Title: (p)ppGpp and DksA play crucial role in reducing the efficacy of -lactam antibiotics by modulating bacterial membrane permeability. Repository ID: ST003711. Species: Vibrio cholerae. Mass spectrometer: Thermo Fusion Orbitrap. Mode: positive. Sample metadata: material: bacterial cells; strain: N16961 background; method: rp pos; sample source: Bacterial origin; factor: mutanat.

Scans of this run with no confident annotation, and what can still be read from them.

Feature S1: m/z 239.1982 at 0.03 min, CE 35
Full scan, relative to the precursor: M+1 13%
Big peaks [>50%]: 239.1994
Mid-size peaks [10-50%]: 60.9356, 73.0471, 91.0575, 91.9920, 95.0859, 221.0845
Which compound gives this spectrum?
Likely siloxane background ion.

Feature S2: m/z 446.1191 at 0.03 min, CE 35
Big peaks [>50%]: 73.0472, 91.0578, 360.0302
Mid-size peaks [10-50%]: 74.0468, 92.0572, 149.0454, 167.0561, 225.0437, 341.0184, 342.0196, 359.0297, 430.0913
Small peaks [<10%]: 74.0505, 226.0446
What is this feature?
Likely siloxane background ion.

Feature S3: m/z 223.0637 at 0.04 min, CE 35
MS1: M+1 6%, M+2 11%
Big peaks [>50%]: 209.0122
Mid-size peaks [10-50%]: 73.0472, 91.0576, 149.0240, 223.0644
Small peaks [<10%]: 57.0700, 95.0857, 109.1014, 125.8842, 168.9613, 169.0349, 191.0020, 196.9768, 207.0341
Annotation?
Likely metal adduct ion.

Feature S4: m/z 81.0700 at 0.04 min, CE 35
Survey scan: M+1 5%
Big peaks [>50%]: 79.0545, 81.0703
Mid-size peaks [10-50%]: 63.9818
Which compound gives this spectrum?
Ion formula C6H9+; adduct and structure open. A better scan would help confirm this.

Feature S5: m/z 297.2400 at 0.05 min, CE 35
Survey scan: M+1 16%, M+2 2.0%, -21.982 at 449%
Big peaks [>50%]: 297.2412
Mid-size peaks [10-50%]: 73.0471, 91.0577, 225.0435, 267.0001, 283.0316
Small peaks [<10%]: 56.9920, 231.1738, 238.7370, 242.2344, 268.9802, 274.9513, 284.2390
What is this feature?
Ion formula C16H34NaO3+; adduct and structure open. Another ion of the same compound would help confirm this. Much of the strong signal is not assigned to this ion.

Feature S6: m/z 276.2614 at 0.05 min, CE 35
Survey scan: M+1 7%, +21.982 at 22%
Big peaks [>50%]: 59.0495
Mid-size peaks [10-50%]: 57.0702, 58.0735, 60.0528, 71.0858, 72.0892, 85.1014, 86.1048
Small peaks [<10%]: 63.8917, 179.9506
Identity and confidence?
C16H35O3+; most likely C16H34O3 as [M+H]+. No structure assigned. The selected precursor is its M+1 isotope peak.

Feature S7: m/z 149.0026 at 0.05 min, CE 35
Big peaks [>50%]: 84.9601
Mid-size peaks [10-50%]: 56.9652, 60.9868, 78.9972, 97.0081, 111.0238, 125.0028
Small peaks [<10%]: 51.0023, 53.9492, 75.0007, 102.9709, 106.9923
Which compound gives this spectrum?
Reads as calcium adduct ion (CaC5H5N2O+). The spectrum may be mixed.

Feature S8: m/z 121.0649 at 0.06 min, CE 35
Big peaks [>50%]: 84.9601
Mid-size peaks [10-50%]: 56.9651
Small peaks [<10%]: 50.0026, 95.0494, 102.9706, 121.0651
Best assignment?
Ion formula probably C8H9O+. The call may need more than this one scan. Much of the strong signal is not assigned to this ion. The spectrum may be mixed.

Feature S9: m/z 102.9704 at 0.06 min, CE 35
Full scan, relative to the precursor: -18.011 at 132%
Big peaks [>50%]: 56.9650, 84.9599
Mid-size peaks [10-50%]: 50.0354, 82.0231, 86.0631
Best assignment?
Mass differences fit H2O to 84.9599, CH2O2 to 56.9650.

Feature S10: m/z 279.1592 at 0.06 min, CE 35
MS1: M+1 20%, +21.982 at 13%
Big peaks [>50%]: 149.0239 [C8H5O3+ loss of C8H18O]
Small peaks [<10%]: 57.0703 [C4H9+], 121.0288 [C7H5O2+ loss of C9H18O2]
Best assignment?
[M+H]+ of C16H22O4; probably Dibutyl phthalate, CCCCOC(=O)c1ccccc1C(=O)OCCCC or a near isomer.
Candidates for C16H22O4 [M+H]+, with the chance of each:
- Dibutyl phthalate, CCCCOC(=O)c1ccccc1C(=O)OCCCC: 0.82
- Diisobutyl phthalate, CC(C)COC(=O)c1ccccc1C(=O)OCC(C)C: 0.06
- none of these: 0.12

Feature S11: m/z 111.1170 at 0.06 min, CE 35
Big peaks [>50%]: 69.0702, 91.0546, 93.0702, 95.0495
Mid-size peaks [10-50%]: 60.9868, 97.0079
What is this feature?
Ion formula C8H15+; adduct and structure open. Much of the strong signal is not assigned to this ion. The spectrum may be mixed.

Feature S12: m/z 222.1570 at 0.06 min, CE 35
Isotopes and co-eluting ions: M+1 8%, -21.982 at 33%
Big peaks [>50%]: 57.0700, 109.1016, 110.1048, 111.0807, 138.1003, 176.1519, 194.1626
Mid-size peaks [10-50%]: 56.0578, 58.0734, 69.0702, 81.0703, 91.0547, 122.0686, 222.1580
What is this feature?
Ion formula C14H21O2+; adduct and structure open. The selected precursor is its M+1 isotope peak.

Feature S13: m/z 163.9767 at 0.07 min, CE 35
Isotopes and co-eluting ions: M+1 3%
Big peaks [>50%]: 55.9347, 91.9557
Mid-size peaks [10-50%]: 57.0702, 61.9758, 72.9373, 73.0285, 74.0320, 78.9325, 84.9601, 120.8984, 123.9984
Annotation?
Reads as iron adduct ion (FeC3H8O4+).

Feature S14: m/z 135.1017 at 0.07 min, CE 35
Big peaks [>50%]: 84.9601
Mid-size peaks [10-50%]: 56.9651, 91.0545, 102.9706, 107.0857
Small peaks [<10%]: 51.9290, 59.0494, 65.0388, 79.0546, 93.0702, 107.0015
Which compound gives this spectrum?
Ion formula probably C6H15O3+. Much of the strong signal is not assigned to this ion. The spectrum may be mixed.

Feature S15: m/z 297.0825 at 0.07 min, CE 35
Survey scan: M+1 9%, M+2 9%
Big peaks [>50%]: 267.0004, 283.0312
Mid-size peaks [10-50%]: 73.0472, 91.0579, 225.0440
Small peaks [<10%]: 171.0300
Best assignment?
Reads as iron adduct ion (FeC10H25O4S+).
